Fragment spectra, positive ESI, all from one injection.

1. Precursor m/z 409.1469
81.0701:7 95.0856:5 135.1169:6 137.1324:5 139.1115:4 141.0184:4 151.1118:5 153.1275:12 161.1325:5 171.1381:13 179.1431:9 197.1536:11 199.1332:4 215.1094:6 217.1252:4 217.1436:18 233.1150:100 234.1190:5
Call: Ion C18H26NaO9+, likely [M+Na]+ of C18H26O9; structure open. This ion alone may not settle the call. (p = 0.74). Eluted at 206 s.
Peak assignments: m/z 233.1150 C12H18NaO3+; m/z 217.1436 C11H21O4+; m/z 199.1332 C11H19O3+; m/z 197.1536 C12H21O2+; m/z 179.1431 C12H19O+; m/z 171.1381 C10H19O2+; m/z 161.1325 C12H17+; m/z 153.1275 C10H17O+; m/z 151.1118 C10H15O+; m/z 139.1115 C9H15O+; m/z 137.1324 C10H17+; m/z 135.1169 C10H15+; m/z 95.0856 C7H11+; m/z 81.0701 C6H9+

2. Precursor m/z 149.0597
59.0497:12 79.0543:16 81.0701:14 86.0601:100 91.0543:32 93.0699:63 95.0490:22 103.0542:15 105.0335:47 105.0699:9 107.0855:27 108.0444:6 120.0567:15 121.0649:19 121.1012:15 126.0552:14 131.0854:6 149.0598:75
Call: The ion is C9H9O2+. (p = 0.99). Eluted at 207 s.
Peak assignments: m/z 149.0598 C9H9O2+ precursor; m/z 121.0649 C8H9O+; m/z 120.0567 C8H8O+•; m/z 105.0699 C8H9+; m/z 105.0335 C7H5O+; m/z 103.0542 C8H7+; m/z 95.0490 C6H7O+; m/z 93.0699 C7H9+; m/z 91.0543 C7H7+; m/z 79.0543 C6H7+

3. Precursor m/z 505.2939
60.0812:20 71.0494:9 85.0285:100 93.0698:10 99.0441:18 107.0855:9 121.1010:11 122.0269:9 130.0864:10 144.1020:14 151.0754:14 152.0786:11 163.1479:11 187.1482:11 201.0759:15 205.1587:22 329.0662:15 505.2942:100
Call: Low-mass fragments fit 163.1479 C12H19+, 144.1020 C7H14NO2+, 130.0864 C6H12NO2+, 121.1010 C9H13+, 107.0855 C8H11+, 99.0441 C5H7O2+, 93.0698 C7H9+, 85.0285 C4H5O2+, 71.0494 C4H7O+, 60.0812 C3H10N+. Possible markers: 85.0285 (the acylcarnitine marker). Formula candidates: C24H45N2O7S+, score 0.17. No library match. Eluted at 207 s.

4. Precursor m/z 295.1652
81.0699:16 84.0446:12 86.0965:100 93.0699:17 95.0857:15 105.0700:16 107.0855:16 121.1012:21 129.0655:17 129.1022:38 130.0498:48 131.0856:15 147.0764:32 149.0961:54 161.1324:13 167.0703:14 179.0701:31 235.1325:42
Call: Ion C15H23N2O4+, likely [M+H]+ of C15H22N2O4; structure open. This scan alone may not settle the call. (p = 0.83). Eluted at 208 s.
Peak assignments: m/z 235.1325 C14H19O3+; m/z 179.0701 C10H11O3+; m/z 167.0703 C9H11O3+; m/z 161.1324 C12H17+; m/z 149.0961 C10H13O+; m/z 147.0764 C5H11N2O3+; m/z 131.0856 C10H11+; m/z 130.0498 C5H8NO3+; m/z 129.1022 C6H13N2O+; m/z 129.0655 C5H9N2O2+; m/z 121.1012 C9H13+; m/z 107.0855 C8H11+; m/z 105.0700 C8H9+; m/z 95.0857 C7H11+; m/z 93.0699 C7H9+; m/z 86.0965 C5H12N+; m/z 84.0446 C4H6NO+; m/z 81.0699 C6H9+

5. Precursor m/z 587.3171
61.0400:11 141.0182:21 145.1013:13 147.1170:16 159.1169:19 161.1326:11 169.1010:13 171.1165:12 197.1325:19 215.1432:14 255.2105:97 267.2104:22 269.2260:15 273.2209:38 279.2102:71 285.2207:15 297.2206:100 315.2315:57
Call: Low-mass fragments fit 171.1165 C13H15+, 169.1010 C13H13+, 161.1326 C12H17+, 159.1169 C12H15+, 147.1170 C11H15+, 145.1013 C11H13+, 141.0182 C6H5O4+. Formula candidates: C28H47N2O11+, score 0.32. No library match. Eluted at 208 s.

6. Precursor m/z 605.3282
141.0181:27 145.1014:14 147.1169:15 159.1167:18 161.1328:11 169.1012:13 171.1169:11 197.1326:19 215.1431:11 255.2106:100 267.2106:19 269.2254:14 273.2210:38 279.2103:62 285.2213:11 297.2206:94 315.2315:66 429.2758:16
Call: Low-mass fragments fit 171.1169 C13H15+, 169.1012 C13H13+, 161.1328 C12H17+, 159.1167 C12H15+, 147.1169 C11H15+, 145.1014 C11H13+. Formula candidates: C28H49N2O12+, score 0.18. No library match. Eluted at 208 s.

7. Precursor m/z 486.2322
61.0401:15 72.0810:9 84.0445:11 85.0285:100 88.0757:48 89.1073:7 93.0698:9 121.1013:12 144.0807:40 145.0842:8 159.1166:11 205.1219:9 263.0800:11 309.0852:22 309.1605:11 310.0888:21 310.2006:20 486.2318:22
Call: Tentative composition C23H36NO10+. (p = 0.57). Eluted at 209 s.
Peak assignments: m/z 486.2318 C23H36NO10+ precursor; m/z 310.2006 C17H28NO4+; m/z 309.0852 C14H15NO7+•; m/z 205.1219 C13H17O2+; m/z 159.1166 C12H15+; m/z 144.0807 C10H10N+; m/z 121.1013 C9H13+; m/z 93.0698 C7H9+; m/z 88.0757 C4H10NO+; m/z 85.0285 C4H5O2+; m/z 84.0445 C4H6NO+; m/z 72.0810 C4H10N+

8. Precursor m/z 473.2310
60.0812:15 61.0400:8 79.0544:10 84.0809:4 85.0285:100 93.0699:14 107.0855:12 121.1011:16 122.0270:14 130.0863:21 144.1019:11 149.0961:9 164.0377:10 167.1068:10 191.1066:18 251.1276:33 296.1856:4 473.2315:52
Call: Tentative composition C22H37N2O7S+. (p = 0.78). Eluted at 209 s.
Peak assignments: m/z 473.2315 C22H37N2O7S+ precursor; m/z 251.1276 C14H19O4+; m/z 191.1066 C12H15O2+; m/z 167.1068 C10H15O2+; m/z 164.0377 C5H10NO3S+; m/z 149.0961 C10H13O+; m/z 144.1019 C7H14NO2+; m/z 130.0863 C6H12NO2+; m/z 122.0270 C3H8NO2S+; m/z 121.1011 C9H13+; m/z 107.0855 C8H11+; m/z 93.0699 C7H9+; m/z 85.0285 C4H5O2+; m/z 79.0544 C6H7+; m/z 60.0812 C3H10N+
Candidates for C22H36N2O7S [M+H]+, with the chance of each: CCC=CCC=CC(CC(=O)OC(CC(=O)[O-])C[N+](C)(C)C)SCC(NC(C)=O)C(=O)O (in silico), p=0.13; something else, p=0.87

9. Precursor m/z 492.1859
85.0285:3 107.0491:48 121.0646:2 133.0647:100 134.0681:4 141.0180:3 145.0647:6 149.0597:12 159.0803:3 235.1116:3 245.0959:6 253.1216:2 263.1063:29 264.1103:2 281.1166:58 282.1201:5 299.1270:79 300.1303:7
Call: Tentatively Enterolactone 3''-glucuronide, O=C1OCC(Cc2cccc(OC3OC(C(=O)O)C(O)C(O)C3O)c2)C1Cc1cccc(O)c1 or a related isomer (C24H26O10, [M+NH4]+). (p = 0.52). Eluted at 210 s.
Peak assignments: m/z 299.1270 C18H19O4+; m/z 281.1166 C18H17O3+; m/z 263.1063 C18H15O2+; m/z 245.0959 C18H13O+; m/z 149.0597 C9H9O2+; m/z 145.0647 C10H9O+; m/z 133.0647 C9H9O+; m/z 107.0491 C7H7O+
Candidates for C24H26O10 [M+NH4]+, with the chance of each: Enterolactone 3''-glucuronide, O=C1OCC(Cc2cccc(OC3OC(C(=O)O)C(O)C(O)C3O)c2)C1Cc1cccc(O)c1, p=0.26; Enterolactone 3'-glucuronide, O=C1OCC(Cc2cccc(O)c2)C1Cc1cccc(OC2OC(C(=O)O)C(O)C(O)C2O)c1, p=0.24; something else, p=0.50

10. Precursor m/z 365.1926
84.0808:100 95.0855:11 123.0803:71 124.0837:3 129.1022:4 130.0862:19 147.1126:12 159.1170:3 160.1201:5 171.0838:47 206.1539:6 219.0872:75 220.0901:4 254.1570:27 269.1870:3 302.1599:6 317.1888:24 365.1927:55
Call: Losses from the precursor: CH4S to 317.1888. Low-mass fragments fit 147.1126 C6H15N2O2+, 130.0862 C6H12NO2+, 123.0803 C8H11O+, 95.0855 C7H11+, 84.0808 C5H10N+. Possible markers: 84.0808 (lysine or pipecolate immonium). Formula candidates: C16H33N2O3S2+, score 0.38. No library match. Eluted at 210 s.

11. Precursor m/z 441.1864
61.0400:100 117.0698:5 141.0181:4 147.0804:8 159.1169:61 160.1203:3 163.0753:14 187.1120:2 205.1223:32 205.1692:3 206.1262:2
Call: Formula candidates: C20H29N2O9+, score 0.56. If right, neutral C20H28N2O9, [M+H]+. If C20H29N2O9+: assigned ions: 205.1223 C13H17O2+, 163.0753 C10H11O2+, 159.1169 C12H15+, 147.0804 C10H11O+, 141.0181 C6H5O4+, 117.0698 C9H9+. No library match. Eluted at 211 s.

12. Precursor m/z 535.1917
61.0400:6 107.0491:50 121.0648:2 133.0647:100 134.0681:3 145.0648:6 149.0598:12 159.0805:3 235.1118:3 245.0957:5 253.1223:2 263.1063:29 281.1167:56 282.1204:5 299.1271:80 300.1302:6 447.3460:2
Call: [2M+H]+ of C13H17NO3S; best candidate, uncertain: N-phenylacetyl-methionine, CSCCC(NC(=O)Cc1ccccc1)C(=O)O. This ion alone may not settle the call. (p = 0.58). Eluted at 211 s.
Peak assignments: m/z 149.0598 C9H9O2+; m/z 145.0648 C10H9O+; m/z 133.0647 C9H9O+; m/z 107.0491 C7H7O+

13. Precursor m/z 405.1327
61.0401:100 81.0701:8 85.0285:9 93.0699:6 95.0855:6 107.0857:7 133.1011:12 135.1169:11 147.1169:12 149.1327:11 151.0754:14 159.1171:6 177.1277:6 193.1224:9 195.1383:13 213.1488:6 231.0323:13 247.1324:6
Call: Low-mass fragments fit 159.1171 C12H15+, 149.1327 C11H17+, 147.1169 C11H15+, 135.1169 C10H15+, 133.1011 C10H13+, 107.0857 C8H11+, 95.0855 C7H11+, 93.0699 C7H9+, 85.0285 C4H5O2+, 81.0701 C6H9+. Formula candidates: C16H25N2O8S+, score 0.24. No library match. Eluted at 213 s.

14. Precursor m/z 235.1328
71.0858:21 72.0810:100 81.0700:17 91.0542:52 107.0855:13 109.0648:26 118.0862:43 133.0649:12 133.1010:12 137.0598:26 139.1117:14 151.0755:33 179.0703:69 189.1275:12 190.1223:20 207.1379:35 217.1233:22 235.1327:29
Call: The ion is C14H19O3+. (p = 0.98). Eluted at 215 s.
Peak assignments: m/z 235.1327 C14H19O3+ precursor; m/z 207.1379 C13H19O2+; m/z 189.1275 C13H17O+; m/z 179.0703 C10H11O3+; m/z 151.0755 C9H11O2+; m/z 139.1117 C9H15O+; m/z 137.0598 C8H9O2+; m/z 133.1010 C10H13+; m/z 133.0649 C9H9O+; m/z 109.0648 C7H9O+; m/z 107.0855 C8H11+; m/z 91.0542 C7H7+; m/z 81.0700 C6H9+; m/z 71.0858 C5H11+

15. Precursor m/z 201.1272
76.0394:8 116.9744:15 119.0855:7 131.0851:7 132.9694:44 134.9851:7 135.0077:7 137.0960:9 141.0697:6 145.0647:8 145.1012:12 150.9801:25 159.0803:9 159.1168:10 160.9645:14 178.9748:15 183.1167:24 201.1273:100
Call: The ion is C14H17O+. This scan alone may not settle the call. Eluted at 216 s.

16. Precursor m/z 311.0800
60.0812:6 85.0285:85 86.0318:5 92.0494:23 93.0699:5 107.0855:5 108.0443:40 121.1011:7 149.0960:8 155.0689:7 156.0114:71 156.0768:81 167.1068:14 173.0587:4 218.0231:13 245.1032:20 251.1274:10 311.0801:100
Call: [M+H]+ of C12H14N4O4S; best candidate, uncertain: Sulfadimethoxine, COc1cc(NS(=O)(=O)c2ccc(N)cc2)nc(OC)n1. (p = 0.59). Eluted at 216 s.
Peak assignments: m/z 311.0801 C12H15N4O4S+ precursor; m/z 245.1032 C12H13N4O2+; m/z 218.0231 C6H8N3O4S+; m/z 167.1068 C10H15O2+; m/z 156.0768 C6H10N3O2+; m/z 156.0114 C6H6NO2S+; m/z 149.0960 C10H13O+; m/z 121.1011 C9H13+; m/z 108.0443 C6H6NO+; m/z 107.0855 C8H11+; m/z 93.0699 C7H9+; m/z 92.0494 C6H6N+; m/z 85.0285 C4H5O2+; m/z 60.0812 C3H10N+
Candidates for C12H14N4O4S [M+H]+, with the chance of each: Sulfadimethoxine, COc1cc(NS(=O)(=O)c2ccc(N)cc2)nc(OC)n1, p=0.59; sulphamoprine, COc1cc(OC)nc(NS(=O)(=O)c2ccc(N)cc2)n1, p=0.15; Sulfadoxine, COc1ncnc(NS(=O)(=O)c2ccc(N)cc2)c1OC, p=0.10; something else, p=0.16

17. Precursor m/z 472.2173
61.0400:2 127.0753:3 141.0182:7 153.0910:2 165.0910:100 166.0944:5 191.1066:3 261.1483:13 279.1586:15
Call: [M+NH4]+ of C22H30O10; probably alpha-CEHC glucuronide, Cc1c(C)c2c(c(C)c1OC1OC(C(=O)O)C(O)C(O)C1O)CCC(C)(CCC(=O)O)O2 or a near isomer. (p = 0.86). Eluted at 217 s.
Peak assignments: m/z 279.1586 C16H23O4+; m/z 261.1483 C16H21O3+; m/z 165.0910 C10H13O2+; m/z 141.0182 C6H5O4+
Candidates for C22H30O10 [M+NH4]+, with the chance of each: alpha-CEHC glucuronide, Cc1c(C)c2c(c(C)c1OC1OC(C(=O)O)C(O)C(O)C1O)CCC(C)(CCC(=O)O)O2, p=0.36; something else, p=0.64

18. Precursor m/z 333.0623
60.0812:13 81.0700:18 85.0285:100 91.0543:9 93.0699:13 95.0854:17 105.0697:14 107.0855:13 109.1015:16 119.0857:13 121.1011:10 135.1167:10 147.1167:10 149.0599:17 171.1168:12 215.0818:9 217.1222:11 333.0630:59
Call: [M+Na]+ of C12H14N4O4S; best candidate, uncertain: Sulfadimethoxine, COc1cc(NS(=O)(=O)c2ccc(N)cc2)nc(OC)n1. This ion alone may not settle the call. (p = 0.55). Eluted at 217 s.
Peak assignments: m/z 333.0630 C12H14N4NaO4S+ precursor; m/z 149.0599 C9H9O2+; m/z 121.1011 C9H13+; m/z 119.0857 C9H11+; m/z 109.1015 C8H13+; m/z 107.0855 C8H11+; m/z 105.0697 C8H9+; m/z 95.0854 C7H11+; m/z 93.0699 C7H9+; m/z 91.0543 C7H7+; m/z 85.0285 C4H5O2+; m/z 81.0700 C6H9+; m/z 60.0812 C3H10N+

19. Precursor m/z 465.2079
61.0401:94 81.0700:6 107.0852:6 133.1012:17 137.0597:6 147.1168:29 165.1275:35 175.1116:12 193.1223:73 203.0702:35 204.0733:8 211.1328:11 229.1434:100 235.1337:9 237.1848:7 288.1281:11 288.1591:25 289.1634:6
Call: Formula candidates: C19H33N2O11+, score 0.61. If right, neutral C19H32N2O11, [M+H]+. If C19H33N2O11+: peaks explained: 288.1591 C17H22NO3+, 288.1281 C9H22NO9+, 237.1848 C15H25O2+, 235.1337 C14H19O3+, 229.1434 C12H21O4+, 211.1328 C12H19O3+, 203.0702 C12H11O3+, 193.1223 C12H17O2+, 175.1116 C12H15O+, 165.1275 C11H17O+, 147.1168 C11H15+, 137.0597 C8H9O2+, 133.1012 C10H13+, 107.0852 C8H11+, 81.0700 C6H9+. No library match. Eluted at 218 s.

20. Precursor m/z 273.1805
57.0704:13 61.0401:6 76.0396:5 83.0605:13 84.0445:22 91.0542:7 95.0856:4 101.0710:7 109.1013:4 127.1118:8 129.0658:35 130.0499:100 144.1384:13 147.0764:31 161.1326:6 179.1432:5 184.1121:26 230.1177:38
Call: [M+H]+ of C13H24N2O4; best candidate, uncertain: N-octanoylglutamine, CCCCCCCC(=O)NC(CCC(N)=O)C(=O)O. (p = 0.61). Eluted at 218 s.
Peak assignments: m/z 184.1121 C13H14N+; m/z 179.1432 C12H19O+; m/z 161.1326 C12H17+; m/z 147.0764 C5H11N2O3+; m/z 144.1384 C8H18NO+; m/z 130.0499 C5H8NO3+; m/z 129.0658 C5H9N2O2+; m/z 127.1118 C8H15O+; m/z 101.0710 C4H9N2O+; m/z 91.0542 C7H7+; m/z 84.0445 C4H6NO+; m/z 83.0605 C4H7N2+; m/z 76.0396 C2H6NO2+; m/z 57.0704 C4H9+
Candidates for C13H24N2O4 [M+H]+, with the chance of each: N-octanoylglutamine, CCCCCCCC(=O)NC(CCC(N)=O)C(=O)O, p=0.61; something else, p=0.39

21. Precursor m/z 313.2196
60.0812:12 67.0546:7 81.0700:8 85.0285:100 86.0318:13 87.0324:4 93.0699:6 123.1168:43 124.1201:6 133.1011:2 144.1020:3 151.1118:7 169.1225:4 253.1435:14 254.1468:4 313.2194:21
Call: Tentatively the lipid CAR 10:2 (C17H29NO4, [M+H]+). What was isolated is the M+1 isotope of that ion. (p = 0.64). Eluted at 218 s.

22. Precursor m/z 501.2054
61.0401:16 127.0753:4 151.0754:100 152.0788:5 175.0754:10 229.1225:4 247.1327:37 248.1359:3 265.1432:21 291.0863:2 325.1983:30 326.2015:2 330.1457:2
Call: Formula candidates: C26H33N2O6S+, score 0.11. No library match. Eluted at 218 s.

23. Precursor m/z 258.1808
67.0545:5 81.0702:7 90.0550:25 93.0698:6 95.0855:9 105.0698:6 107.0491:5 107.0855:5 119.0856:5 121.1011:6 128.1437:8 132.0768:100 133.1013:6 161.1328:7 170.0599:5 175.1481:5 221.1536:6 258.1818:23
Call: Low-mass fragments fit 128.1437 C8H18N+, 121.1011 C9H13+, 107.0855 C8H11+, 105.0698 C8H9+, 95.0855 C7H11+, 93.0698 C7H9+, 90.0550 C3H8NO2+, 81.0702 C6H9+. Formula candidates: C12H24N3O3+, score 0.35. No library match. Eluted at 218 s.

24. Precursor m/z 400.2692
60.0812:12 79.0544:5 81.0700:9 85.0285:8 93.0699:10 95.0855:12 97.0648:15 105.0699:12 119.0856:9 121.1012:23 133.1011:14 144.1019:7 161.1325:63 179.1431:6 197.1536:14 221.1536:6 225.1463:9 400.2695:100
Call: Tentatively the lipid CAR 14:2;O2 (C21H37NO6, [M+H]+). (p = 0.59). Eluted at 219 s.
Peak assignments: m/z 400.2695 C21H38NO6+ precursor; m/z 221.1536 C14H21O2+; m/z 197.1536 C12H21O2+; m/z 179.1431 C12H19O+; m/z 161.1325 C12H17+; m/z 144.1019 C7H14NO2+; m/z 133.1011 C10H13+; m/z 121.1012 C9H13+; m/z 119.0856 C9H11+; m/z 105.0699 C8H9+; m/z 97.0648 C6H9O+; m/z 95.0855 C7H11+; m/z 93.0699 C7H9+; m/z 85.0285 C4H5O2+; m/z 81.0700 C6H9+; m/z 79.0544 C6H7+; m/z 60.0812 C3H10N+

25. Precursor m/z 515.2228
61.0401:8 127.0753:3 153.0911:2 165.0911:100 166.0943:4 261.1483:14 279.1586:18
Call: Formula candidates: C23H35N2O11+, score 0.48. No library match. Eluted at 219 s.

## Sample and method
Organism: Homo sapiens
Mass spectrometer: Q Exactive
Study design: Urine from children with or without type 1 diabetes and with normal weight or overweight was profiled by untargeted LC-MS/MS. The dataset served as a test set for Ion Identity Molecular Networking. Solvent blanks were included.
Method: C18 RP-UHPLC, positive mode, Q Exactive
Material: urine
Study: IIN - Seed Urine Data
